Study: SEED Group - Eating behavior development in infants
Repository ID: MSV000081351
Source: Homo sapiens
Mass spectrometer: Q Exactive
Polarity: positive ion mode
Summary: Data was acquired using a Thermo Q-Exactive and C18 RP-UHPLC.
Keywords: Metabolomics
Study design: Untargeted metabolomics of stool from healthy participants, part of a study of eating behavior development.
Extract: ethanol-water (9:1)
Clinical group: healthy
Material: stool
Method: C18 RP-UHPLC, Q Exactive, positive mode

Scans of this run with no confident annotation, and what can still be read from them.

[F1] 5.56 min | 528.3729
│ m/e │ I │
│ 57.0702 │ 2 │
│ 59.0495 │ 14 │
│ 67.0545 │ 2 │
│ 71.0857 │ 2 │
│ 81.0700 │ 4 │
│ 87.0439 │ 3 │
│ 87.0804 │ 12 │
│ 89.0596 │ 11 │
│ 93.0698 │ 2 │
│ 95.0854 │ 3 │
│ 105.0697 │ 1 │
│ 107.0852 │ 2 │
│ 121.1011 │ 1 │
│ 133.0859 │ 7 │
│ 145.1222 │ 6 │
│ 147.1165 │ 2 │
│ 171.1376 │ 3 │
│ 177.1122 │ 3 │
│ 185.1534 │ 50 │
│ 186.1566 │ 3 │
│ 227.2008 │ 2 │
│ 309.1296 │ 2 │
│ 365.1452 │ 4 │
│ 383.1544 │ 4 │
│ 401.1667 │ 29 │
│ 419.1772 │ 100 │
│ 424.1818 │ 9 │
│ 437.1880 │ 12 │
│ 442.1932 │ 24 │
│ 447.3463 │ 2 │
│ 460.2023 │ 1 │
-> Ion formula probably C25H54NO10+. This spectrum alone may not be enough to confirm it. Much of the strong signal is not assigned to this ion.

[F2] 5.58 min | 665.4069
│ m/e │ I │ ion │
│ 67.0545 │ 11 │ C5H7+ │
│ 71.0494 │ 6 │ C4H7O+ │
│ 73.0285 │ 6 │ C3H5O2+ │
│ 79.0544 │ 13 │ C6H7+ │
│ 81.0701 │ 19 │ C6H9+ │
│ 87.0441 │ 27 │ C4H7O2+ │
│ 89.0597 │ 85 │ C4H9O2+ │
│ 91.0541 │ 11 │ C7H7+ │
│ 93.0698 │ 12 │ C7H9+ │
│ 95.0855 │ 22 │ C7H11+ │
│ 105.0700 │ 12 │ C8H9+ │
│ 107.0853 │ 14 │ C8H11+ │
│ 109.1014 │ 6 │ C8H13+ │
│ 117.0697 │ 12 │ C9H9+ │
│ 119.0854 │ 13 │ C9H11+ │
│ 131.0856 │ 14 │ C10H11+ │
│ 133.0857 │ 46 │  │
│ 133.1013 │ 11 │  │
│ 145.1009 │ 17 │ C11H13+ │
│ 147.1163 │ 10 │ C11H15+ │
│ 157.1011 │ 6 │ C12H13+ │
│ 159.1170 │ 11 │ C12H15+ │
│ 171.1163 │ 10 │ C13H15+ │
│ 173.1317 │ 12 │ C13H17+ │
│ 177.1116 │ 16 │ C8H17O4+ │
│ 185.1325 │ 10 │ C14H17+ │
│ 199.1476 │ 20 │ C15H19+ │
│ 227.1788 │ 10 │ C17H23+ │
│ 227.2003 │ 19 │ C14H27O2+ │
│ 233.1530 │ 32 │ C15H21O2+ │
│ 234.1569 │ 6 │  │
│ 259.1687 │ 5 │ C17H23O2+ │
│ 287.2007 │ 20 │ C19H27O2+ │
│ 339.2529 │ 10 │ C20H35O4+ │
│ 447.3444 │ 5 │ C28H47O4+ │
│ 665.4088 │ 100 │ precursor │
-> Likely formula C31H62O13 ([M+Na]+, ion C31H62NaO13+). Another ion of the same compound would help confirm this.

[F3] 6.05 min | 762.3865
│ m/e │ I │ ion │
│ 67.0546 │ 20 │ C5H7+ │
│ 79.0543 │ 20 │ C6H7+ │
│ 81.0699 │ 26 │ C6H9+ │
│ 87.0441 │ 29 │ C4H7O2+ │
│ 89.0597 │ 76 │ C4H9O2+ │
│ 91.0542 │ 21 │ C7H7+ │
│ 93.0698 │ 26 │ C7H9+ │
│ 95.0854 │ 28 │ C7H11+ │
│ 105.0698 │ 26 │ C8H9+ │
│ 107.0855 │ 23 │ C8H11+ │
│ 117.0698 │ 24 │ C9H9+ │
│ 119.0854 │ 27 │ C9H11+ │
│ 121.1009 │ 18 │ C9H13+ │
│ 129.0698 │ 22 │ C10H9+ │
│ 131.0854 │ 33 │ C10H11+ │
│ 133.0859 │ 41 │  │
│ 133.1008 │ 23 │  │
│ 143.0853 │ 27 │ C11H11+ │
│ 145.1010 │ 34 │ C11H13+ │
│ 147.1167 │ 18 │ C11H15+ │
│ 157.1012 │ 29 │ C12H13+ │
│ 159.1168 │ 25 │ C12H15+ │
│ 169.1011 │ 26 │ C13H13+ │
│ 171.1167 │ 28 │ C13H15+ │
│ 173.1323 │ 23 │ C13H17+ │
│ 183.1167 │ 28 │ C14H15+ │
│ 185.1324 │ 30 │ C14H17+ │
│ 197.1325 │ 20 │ C15H17+ │
│ 199.1482 │ 26 │ C15H19+ │
│ 199.1691 │ 37 │ C12H23O2+ │
│ 211.1479 │ 25 │ C16H19+ │
│ 225.1635 │ 24 │ C17H21+ │
│ 288.1800 │ 21 │ C14H26NO5+ │
│ 325.2157 │ 100 │ C22H29O2+ │
│ 385.2371 │ 53 │ C24H33O4+ │
│ 445.2570 │ 20 │ C26H37O6+ │
-> Ion formula probably C36H60NO16+.

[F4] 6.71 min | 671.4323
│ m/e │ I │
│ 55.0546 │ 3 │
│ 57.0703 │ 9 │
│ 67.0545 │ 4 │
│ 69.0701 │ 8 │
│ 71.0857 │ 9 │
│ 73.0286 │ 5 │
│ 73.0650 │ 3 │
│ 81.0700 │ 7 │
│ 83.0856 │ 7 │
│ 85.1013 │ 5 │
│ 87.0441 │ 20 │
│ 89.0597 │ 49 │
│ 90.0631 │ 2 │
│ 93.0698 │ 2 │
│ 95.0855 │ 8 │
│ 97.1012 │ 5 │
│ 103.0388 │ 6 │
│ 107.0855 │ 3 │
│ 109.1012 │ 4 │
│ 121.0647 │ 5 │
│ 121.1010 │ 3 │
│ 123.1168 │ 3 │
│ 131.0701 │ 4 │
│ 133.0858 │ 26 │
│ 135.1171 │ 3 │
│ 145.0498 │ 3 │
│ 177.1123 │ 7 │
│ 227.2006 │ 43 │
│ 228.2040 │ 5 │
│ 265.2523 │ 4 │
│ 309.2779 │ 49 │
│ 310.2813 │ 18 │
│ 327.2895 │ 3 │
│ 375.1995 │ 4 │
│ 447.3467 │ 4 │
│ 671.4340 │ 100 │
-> By mass alone: 135.1171 C10H15+, 123.1168 C9H15+, 121.1010 C9H13+, 109.1012 C8H13+, 107.0855 C8H11+, 103.0388 C4H7O3+, 97.1012 C7H13+, 95.0855 C7H11+, 93.0698 C7H9+, 89.0597 C4H9O2+, 87.0441 C4H7O2+, 85.1013 C6H13+, 83.0856 C6H11+, 81.0700 C6H9+, 73.0650 C4H9O+, 73.0286 C3H5O2+, 71.0857 C5H11+, 69.0701 C5H9+, 67.0545 C5H7+, 57.0703 C4H9+, 55.0546 C4H7+. Commonly read as 89.0597 (polyethylene glycol unit), though other structures fit. Tentative formulas, best first: C31H63N2O13+ (91% of fragment height).

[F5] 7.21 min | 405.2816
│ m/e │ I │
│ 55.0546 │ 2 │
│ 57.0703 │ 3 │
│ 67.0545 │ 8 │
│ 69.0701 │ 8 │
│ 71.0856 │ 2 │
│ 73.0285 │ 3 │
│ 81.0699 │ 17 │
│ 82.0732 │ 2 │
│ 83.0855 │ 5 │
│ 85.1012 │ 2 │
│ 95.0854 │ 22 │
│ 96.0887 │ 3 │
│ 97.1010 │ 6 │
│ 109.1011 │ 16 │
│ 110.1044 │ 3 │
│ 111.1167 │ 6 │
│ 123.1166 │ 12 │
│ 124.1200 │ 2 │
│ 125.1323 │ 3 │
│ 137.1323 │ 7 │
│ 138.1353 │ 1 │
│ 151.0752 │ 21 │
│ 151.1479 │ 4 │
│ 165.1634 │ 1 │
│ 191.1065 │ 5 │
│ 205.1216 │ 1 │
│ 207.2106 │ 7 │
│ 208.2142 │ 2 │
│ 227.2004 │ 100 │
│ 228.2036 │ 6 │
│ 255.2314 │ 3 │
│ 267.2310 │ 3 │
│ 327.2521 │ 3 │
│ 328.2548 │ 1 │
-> Tentative formulas, best first: C25H41O2S+ (96% of fragment height). If C25H41O2S+: peaks explained: 227.2004 C14H27O2+, 207.2106 C15H27+, 191.1065 C12H15O2+, 151.1479 C11H19+, 151.0752 C9H11O2+, 137.1323 C10H17+, 123.1166 C9H15+, 111.1167 C8H15+, 109.1011 C8H13+, 97.1010 C7H13+, 95.0854 C7H11+, 83.0855 C6H11+, 81.0699 C6H9+, 69.0701 C5H9+, 67.0545 C5H7+.

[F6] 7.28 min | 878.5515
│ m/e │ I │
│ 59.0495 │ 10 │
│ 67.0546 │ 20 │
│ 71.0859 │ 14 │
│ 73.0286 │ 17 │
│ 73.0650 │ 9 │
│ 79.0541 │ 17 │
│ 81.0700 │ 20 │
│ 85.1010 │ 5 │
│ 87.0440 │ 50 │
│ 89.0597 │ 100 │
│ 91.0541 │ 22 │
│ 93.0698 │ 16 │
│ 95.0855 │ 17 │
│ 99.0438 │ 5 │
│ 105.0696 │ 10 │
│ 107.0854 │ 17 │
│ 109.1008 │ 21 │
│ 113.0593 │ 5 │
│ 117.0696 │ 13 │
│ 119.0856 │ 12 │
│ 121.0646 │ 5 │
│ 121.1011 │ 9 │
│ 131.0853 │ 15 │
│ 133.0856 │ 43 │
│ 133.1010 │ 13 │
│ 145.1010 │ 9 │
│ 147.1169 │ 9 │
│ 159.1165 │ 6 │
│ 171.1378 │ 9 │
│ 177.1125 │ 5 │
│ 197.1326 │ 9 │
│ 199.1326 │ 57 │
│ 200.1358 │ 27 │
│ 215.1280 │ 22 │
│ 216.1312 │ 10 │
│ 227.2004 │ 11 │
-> By mass alone: 159.1165 C12H15+, 147.1169 C11H15+, 145.1010 C11H13+, 131.0853 C10H11+, 121.1011 C9H13+, 119.0856 C9H11+, 117.0696 C9H9+, 109.1008 C8H13+, 107.0854 C8H11+, 105.0696 C8H9+, 95.0855 C7H11+, 93.0698 C7H9+, 91.0541 C7H7+, 89.0597 C4H9O2+, 87.0440 C4H7O2+, 81.0700 C6H9+, 79.0541 C6H7+, 73.0650 C4H9O+, 73.0286 C3H5O2+, 71.0859 C5H11+, 67.0546 C5H7+, 59.0495 C3H7O+. Commonly read as 91.0541 (benzyl or tropylium), 89.0597 (polyethylene glycol unit), though other structures fit.

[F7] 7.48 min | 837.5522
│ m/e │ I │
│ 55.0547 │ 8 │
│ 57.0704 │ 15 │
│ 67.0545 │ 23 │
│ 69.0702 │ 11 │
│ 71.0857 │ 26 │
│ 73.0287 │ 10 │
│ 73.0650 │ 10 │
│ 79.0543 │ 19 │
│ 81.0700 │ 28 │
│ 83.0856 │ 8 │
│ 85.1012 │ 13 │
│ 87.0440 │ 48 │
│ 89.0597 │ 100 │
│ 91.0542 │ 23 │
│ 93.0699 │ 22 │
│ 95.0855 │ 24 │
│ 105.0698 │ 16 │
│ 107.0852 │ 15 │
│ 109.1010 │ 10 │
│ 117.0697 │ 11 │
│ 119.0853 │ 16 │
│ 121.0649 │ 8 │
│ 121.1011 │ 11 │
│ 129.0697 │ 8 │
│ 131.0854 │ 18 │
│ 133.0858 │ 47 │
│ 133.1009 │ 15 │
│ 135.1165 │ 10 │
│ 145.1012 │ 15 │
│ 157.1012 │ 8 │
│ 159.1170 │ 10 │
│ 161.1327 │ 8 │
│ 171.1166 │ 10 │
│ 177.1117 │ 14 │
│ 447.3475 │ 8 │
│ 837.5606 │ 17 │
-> By mass alone: 171.1166 C13H15+, 161.1327 C12H17+, 159.1170 C12H15+, 157.1012 C12H13+, 145.1012 C11H13+, 135.1165 C10H15+, 131.0854 C10H11+, 129.0697 C10H9+, 121.1011 C9H13+, 121.0649 C8H9O+, 119.0853 C9H11+, 117.0697 C9H9+, 109.1010 C8H13+, 107.0852 C8H11+, 105.0698 C8H9+, 95.0855 C7H11+, 93.0699 C7H9+, 91.0542 C7H7+, 89.0597 C4H9O2+, 87.0440 C4H7O2+, 85.1012 C6H13+, 83.0856 C6H11+, 81.0700 C6H9+, 79.0543 C6H7+, 73.0650 C4H9O+, 73.0287 C3H5O2+, 71.0857 C5H11+, 69.0702 C5H9+, 67.0545 C5H7+, 57.0704 C4H9+, 55.0547 C4H7+. Commonly read as 91.0542 (benzyl or tropylium), 89.0597 (polyethylene glycol unit), though other structures fit.

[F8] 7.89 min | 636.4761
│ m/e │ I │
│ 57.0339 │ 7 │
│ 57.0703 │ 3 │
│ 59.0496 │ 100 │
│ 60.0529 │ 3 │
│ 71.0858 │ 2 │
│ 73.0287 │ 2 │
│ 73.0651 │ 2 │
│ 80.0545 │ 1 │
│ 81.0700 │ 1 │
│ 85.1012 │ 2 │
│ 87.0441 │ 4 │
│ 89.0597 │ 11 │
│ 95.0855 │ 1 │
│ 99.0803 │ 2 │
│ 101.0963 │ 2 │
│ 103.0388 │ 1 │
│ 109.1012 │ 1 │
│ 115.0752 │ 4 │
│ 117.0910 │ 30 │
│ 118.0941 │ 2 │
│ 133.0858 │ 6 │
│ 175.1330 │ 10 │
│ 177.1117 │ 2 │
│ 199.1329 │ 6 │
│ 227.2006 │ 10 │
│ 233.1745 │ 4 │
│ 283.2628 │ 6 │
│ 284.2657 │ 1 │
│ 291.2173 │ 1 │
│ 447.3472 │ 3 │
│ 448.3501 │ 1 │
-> By mass alone: 89.0597 C4H9O2+, 59.0496 C3H7O+, 57.0339 C3H5O+.

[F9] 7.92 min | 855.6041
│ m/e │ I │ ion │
│ 55.0547 │ 2 │  │
│ 57.0704 │ 2 │  │
│ 67.0546 │ 4 │  │
│ 69.0701 │ 6 │ C5H9+ │
│ 71.0858 │ 2 │  │
│ 73.0287 │ 2 │  │
│ 73.0650 │ 2 │  │
│ 79.0543 │ 2 │  │
│ 81.0699 │ 6 │ C6H9+ │
│ 83.0856 │ 3 │  │
│ 87.0440 │ 6 │ C4H7O2+ │
│ 89.0597 │ 37 │ C4H9O2+ │
│ 91.0542 │ 3 │  │
│ 93.0699 │ 3 │  │
│ 95.0855 │ 7 │ C7H11+ │
│ 97.1012 │ 3 │  │
│ 107.0855 │ 3 │  │
│ 109.1012 │ 3 │  │
│ 119.0855 │ 3 │  │
│ 121.1010 │ 3 │  │
│ 131.0703 │ 2 │  │
│ 131.0858 │ 2 │  │
│ 133.0858 │ 22 │  │
│ 135.1173 │ 1 │  │
│ 145.1012 │ 2 │  │
│ 177.1120 │ 6 │ C8H17O4+ │
│ 227.2003 │ 1 │  │
│ 309.2779 │ 100 │ C20H37O2+ │
│ 310.2805 │ 9 │  │
│ 353.3056 │ 1 │  │
│ 447.3453 │ 3 │  │
-> Ion formula probably C44H87O15+.
Candidates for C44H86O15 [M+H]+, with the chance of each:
CCCCCCCCC=CCCCCCCCC(=O)OCCOCCOCCOCCOCCOCCOCCOCCOCCOCCOCCOCCOCCO (in silico), p=0.19
not listed, p=0.81

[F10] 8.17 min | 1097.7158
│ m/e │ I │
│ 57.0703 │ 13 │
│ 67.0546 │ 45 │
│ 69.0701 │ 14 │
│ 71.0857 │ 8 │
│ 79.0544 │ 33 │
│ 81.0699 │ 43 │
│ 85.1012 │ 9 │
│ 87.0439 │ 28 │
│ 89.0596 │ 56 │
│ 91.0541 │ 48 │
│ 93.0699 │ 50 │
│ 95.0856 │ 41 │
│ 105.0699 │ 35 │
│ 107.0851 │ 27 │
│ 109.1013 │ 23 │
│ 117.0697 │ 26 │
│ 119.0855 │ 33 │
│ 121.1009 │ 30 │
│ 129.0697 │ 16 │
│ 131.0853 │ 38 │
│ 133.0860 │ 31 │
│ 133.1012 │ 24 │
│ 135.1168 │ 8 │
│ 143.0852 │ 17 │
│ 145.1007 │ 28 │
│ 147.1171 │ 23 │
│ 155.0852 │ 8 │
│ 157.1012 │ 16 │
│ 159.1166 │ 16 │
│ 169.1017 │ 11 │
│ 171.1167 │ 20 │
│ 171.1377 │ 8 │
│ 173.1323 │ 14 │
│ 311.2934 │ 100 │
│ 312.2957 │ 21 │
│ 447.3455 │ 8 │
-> By mass alone: 173.1323 C13H17+, 171.1167 C13H15+, 169.1017 C13H13+, 159.1166 C12H15+, 157.1012 C12H13+, 155.0852 C12H11+, 147.1171 C11H15+, 145.1007 C11H13+, 143.0852 C11H11+, 135.1168 C10H15+, 131.0853 C10H11+, 129.0697 C10H9+, 121.1009 C9H13+, 119.0855 C9H11+, 117.0697 C9H9+, 109.1013 C8H13+, 107.0851 C8H11+, 105.0699 C8H9+, 95.0856 C7H11+, 93.0699 C7H9+, 91.0541 C7H7+, 89.0596 C4H9O2+, 87.0439 C4H7O2+, 85.1012 C6H13+, 81.0699 C6H9+, 79.0544 C6H7+, 71.0857 C5H11+, 69.0701 C5H9+, 67.0546 C5H7+, 57.0703 C4H9+. Commonly read as 91.0541 (benzyl or tropylium), 89.0596 (polyethylene glycol unit), though other structures fit.

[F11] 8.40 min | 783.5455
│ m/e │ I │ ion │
│ 57.0703 │ 6 │ C4H9+ │
│ 59.0495 │ 3 │  │
│ 67.0544 │ 2 │  │
│ 69.0701 │ 1 │  │
│ 71.0857 │ 4 │  │
│ 73.0286 │ 2 │  │
│ 73.0649 │ 2 │  │
│ 81.0698 │ 2 │  │
│ 83.0859 │ 1 │  │
│ 85.1011 │ 3 │  │
│ 87.0440 │ 7 │ C4H7O2+ │
│ 89.0596 │ 19 │ C4H9O2+ │
│ 95.0855 │ 3 │  │
│ 97.1011 │ 2 │  │
│ 103.0388 │ 12 │ C4H7O3+ │
│ 103.0753 │ 1 │  │
│ 109.1010 │ 1 │  │
│ 117.0908 │ 2 │  │
│ 131.0702 │ 3 │  │
│ 133.0858 │ 9 │  │
│ 147.0649 │ 1 │  │
│ 171.1378 │ 41 │ C10H19O2+ │
│ 177.1120 │ 3 │  │
│ 191.0912 │ 1 │  │
│ 199.1690 │ 42 │ C12H23O2+ │
│ 227.2004 │ 38 │ C14H27O2+ │
│ 311.2935 │ 100 │ C20H39O2+ │
│ 312.2969 │ 10 │  │
│ 447.3458 │ 1 │  │
-> Tentatively CCCCCCCCCCCCCCCCCC(=O)OCCOCCOCCOCCOCCOCCOCCOCCOCCOCCOCC(=O)O or a related isomer (C40H78O14, [M+H]+).
Candidates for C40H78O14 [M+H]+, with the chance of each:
CCCCCCCCCCCCCCCCCC(=O)OCCOCCOCCOCCOCCOCCOCCOCCOCCOCCOCC(=O)O, p=0.57
not listed, p=0.43

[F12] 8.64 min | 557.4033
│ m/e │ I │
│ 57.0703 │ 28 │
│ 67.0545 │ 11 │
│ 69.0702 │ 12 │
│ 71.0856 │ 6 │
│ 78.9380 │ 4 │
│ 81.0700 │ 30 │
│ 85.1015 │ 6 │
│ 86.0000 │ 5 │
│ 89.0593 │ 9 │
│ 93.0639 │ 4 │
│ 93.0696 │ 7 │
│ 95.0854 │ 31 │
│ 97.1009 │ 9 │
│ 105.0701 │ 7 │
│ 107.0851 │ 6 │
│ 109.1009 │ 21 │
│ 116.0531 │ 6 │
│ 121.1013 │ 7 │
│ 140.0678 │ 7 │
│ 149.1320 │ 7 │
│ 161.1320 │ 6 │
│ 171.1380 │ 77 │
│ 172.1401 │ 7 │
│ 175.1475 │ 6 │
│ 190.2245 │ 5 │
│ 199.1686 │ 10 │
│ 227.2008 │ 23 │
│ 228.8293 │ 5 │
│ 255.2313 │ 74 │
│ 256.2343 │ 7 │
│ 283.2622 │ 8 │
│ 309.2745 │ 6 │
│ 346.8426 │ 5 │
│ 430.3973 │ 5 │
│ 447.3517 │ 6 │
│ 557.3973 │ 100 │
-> Tentative formulas, best first: C31H57O8+ (90% of fragment height). Top candidate: [M+H]+ of C31H56O8. If C31H57O8+: assigned ions: 283.2622 C18H35O2+, 255.2313 C16H31O2+, 227.2008 C14H27O2+, 199.1686 C12H23O2+, 175.1475 C13H19+, 171.1380 C10H19O2+, 161.1320 C12H17+, 149.1320 C11H17+, 121.1013 C9H13+, 109.1009 C8H13+, 107.0851 C8H11+, 105.0701 C8H9+, 97.1009 C7H13+, 95.0854 C7H11+, 93.0696 C7H9+, 85.1015 C6H13+, 81.0700 C6H9+, 71.0856 C5H11+, 69.0702 C5H9+, 67.0545 C5H7+, 57.0703 C4H9+.

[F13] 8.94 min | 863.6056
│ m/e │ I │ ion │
│ 52.9821 │ 2 │  │
│ 55.0549 │ 3 │ C4H7+ │
│ 57.0704 │ 3 │ C4H9+ │
│ 59.0497 │ 13 │ C3H7O+ │
│ 64.9451 │ 3 │  │
│ 67.0546 │ 4 │ C5H7+ │
│ 73.0650 │ 4 │ C4H9O+ │
│ 75.8886 │ 3 │  │
│ 79.0544 │ 3 │ C6H7+ │
│ 81.0310 │ 4 │ C3H6NaO+ │
│ 81.0699 │ 6 │ C6H9+ │
│ 87.0440 │ 4 │ C4H7O2+ │
│ 89.0596 │ 18 │ C4H9O2+ │
│ 93.0700 │ 4 │ C7H9+ │
│ 145.1017 │ 4 │ C11H13+ │
│ 227.2006 │ 4 │ C14H27O2+ │
│ 242.9662 │ 4 │  │
│ 277.8633 │ 3 │  │
│ 297.2787 │ 13 │ C19H37O2+ │
│ 311.2930 │ 14 │ C20H39O2+ │
│ 339.3264 │ 5 │ C22H43O2+ │
│ 340.3302 │ 5 │  │
│ 447.4010 │ 4 │  │
│ 551.3021 │ 6 │ C24H48NaO12+ │
│ 669.8247 │ 4 │  │
│ 863.6073 │ 100 │ precursor │
-> Likely formula C44H88O14 ([M+Na]+, ion C44H88NaO14+). Another ion of the same compound would help confirm this.

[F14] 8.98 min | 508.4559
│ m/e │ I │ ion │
│ 57.0703 │ 32 │ C4H9+ │
│ 71.0857 │ 33 │ C5H11+ │
│ 78.9181 │ 5 │  │
│ 85.1012 │ 11 │ C6H13+ │
│ 89.0597 │ 100 │  │
│ 97.1011 │ 10 │ C7H13+ │
│ 133.0857 │ 66 │  │
│ 210.9055 │ 6 │  │
│ 215.9668 │ 6 │  │
│ 227.2006 │ 55 │ C14H27O2+ │
│ 239.1487 │ 7 │ C10H23O6+ │
│ 268.1183 │ 6 │  │
│ 311.2939 │ 29 │  │
│ 312.2969 │ 82 │  │
│ 313.3005 │ 9 │  │
│ 491.4267 │ 8 │  │
-> Tentatively 2-[2-[2-[2-(2-octadecoxyethoxy)ethoxy]ethoxy]ethoxy]ethanol, CCCCCCCCCCCCCCCCCCOCCOCCOCCOCCOCCO or a related isomer (C28H58O6, [M+NH4]+).
Candidates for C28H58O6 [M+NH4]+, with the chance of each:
2-[2-[2-[2-(2-octadecoxyethoxy)ethoxy]ethoxy]ethoxy]ethanol, CCCCCCCCCCCCCCCCCCOCCOCCOCCOCCOCCO, p=0.35
not listed, p=0.65

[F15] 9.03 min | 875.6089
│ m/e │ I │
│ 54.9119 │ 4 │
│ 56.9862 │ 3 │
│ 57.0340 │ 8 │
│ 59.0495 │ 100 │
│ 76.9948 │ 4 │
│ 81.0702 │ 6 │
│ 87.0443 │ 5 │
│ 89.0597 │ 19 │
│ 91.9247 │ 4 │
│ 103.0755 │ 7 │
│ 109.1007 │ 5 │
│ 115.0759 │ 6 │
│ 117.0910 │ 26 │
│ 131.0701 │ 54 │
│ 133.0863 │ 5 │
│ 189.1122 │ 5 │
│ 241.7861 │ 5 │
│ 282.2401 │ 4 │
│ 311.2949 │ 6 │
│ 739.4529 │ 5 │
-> By mass alone: 117.0910 C6H13O2+, 115.0759 C6H11O2+, 103.0755 C5H11O2+, 89.0597 C4H9O2+, 81.0702 C6H9+, 59.0495 C3H7O+, 57.0340 C3H5O+. Commonly read as 89.0597 (polyethylene glycol unit), though other structures fit.
